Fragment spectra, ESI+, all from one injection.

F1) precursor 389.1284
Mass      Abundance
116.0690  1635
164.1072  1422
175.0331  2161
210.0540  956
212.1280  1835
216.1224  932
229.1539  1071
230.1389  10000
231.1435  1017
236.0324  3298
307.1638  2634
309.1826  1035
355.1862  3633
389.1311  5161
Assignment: [M+Na]+ of C17H22N2O7; best candidate, uncertain: 1-beta-D-Glucopyranosyl-L-tryptophan, NC(Cc1cn(C2OC(CO)C(O)C(O)C2O)c2ccccc12)C(=O)O. Another ion of the same compound would help confirm this. Elutes at 1.7 min.
Annotated peaks: 389.1311 precursor | 230.1389 C11H20NO4+ (C6H2NNaO3 lost) | 216.1224 C10H18NO4+ (C7H4NNaO3 lost) | 212.1280 C11H18NO3+ (C6H4NNaO4 lost) | 210.0540 C13H8NO2+ (C4H14NNaO5 lost) | 164.1072 C10H14NO+ | 116.0690 C5H10NO2+

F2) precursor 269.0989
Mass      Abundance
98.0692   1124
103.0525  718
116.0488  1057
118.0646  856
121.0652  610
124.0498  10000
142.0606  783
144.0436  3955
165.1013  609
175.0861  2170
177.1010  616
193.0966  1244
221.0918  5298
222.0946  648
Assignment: No formula scored well. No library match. Elutes at 4.3 min.

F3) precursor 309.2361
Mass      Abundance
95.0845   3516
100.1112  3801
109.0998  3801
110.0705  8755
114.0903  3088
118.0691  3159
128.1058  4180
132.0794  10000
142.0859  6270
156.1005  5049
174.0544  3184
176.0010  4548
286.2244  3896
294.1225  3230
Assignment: Fragments with one fitting formula: 100.1112 C6H14N+. No formula scored well. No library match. Elutes at 5.0 min.

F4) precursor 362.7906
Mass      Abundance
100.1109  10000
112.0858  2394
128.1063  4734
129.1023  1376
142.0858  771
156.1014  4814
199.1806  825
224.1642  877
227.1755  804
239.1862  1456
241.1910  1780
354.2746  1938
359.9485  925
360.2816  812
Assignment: Fragments with one fitting formula: 100.1109 C6H14N+. No formula scored well. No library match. Elutes at 6.0 min.

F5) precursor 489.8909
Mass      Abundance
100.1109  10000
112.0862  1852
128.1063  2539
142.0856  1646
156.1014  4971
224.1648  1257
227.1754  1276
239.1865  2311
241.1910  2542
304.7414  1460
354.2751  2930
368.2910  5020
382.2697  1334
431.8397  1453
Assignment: Fragments with one fitting formula: 100.1109 C6H14N+. No formula scored well. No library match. Elutes at 7.4 min.

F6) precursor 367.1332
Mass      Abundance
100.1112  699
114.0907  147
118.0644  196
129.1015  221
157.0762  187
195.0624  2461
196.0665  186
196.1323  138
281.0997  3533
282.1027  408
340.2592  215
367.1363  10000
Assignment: Ion formula probably C16H24NaO8+. Elutes at 7.5 min.

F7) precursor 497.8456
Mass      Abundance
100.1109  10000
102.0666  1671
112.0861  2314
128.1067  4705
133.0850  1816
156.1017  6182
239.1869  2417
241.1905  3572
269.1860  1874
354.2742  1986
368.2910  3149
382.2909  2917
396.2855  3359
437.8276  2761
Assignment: Neutral losses: C2H4O2 to 437.8276. Fragments with one fitting formula: 100.1109 C6H14N+. No formula scored well. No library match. Elutes at 7.6 min.

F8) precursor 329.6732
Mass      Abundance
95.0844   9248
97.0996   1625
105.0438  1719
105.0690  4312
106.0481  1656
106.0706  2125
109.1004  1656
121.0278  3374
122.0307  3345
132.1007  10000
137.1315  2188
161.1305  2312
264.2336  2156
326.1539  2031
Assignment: Fragments with one fitting formula: 106.0481 C3H8NO3+, 97.0996 C7H13+. No formula scored well. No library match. Elutes at 9.3 min.

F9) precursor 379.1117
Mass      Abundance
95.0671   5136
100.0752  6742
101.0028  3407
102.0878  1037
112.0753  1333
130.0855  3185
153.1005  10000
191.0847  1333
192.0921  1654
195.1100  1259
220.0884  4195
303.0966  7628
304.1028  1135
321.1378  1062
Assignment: No formula scored well. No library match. Elutes at 9.5 min.

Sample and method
Organism: Photorhabdus or Xenorhabdus
Instrument: impact
Preparation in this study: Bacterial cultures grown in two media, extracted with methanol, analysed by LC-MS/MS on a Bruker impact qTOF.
Extract: methanol
Material: bacterial culture extract
Method: Bruker impact qTOF LC-MS/MS
Dataset: PhotoXeno Thai screen
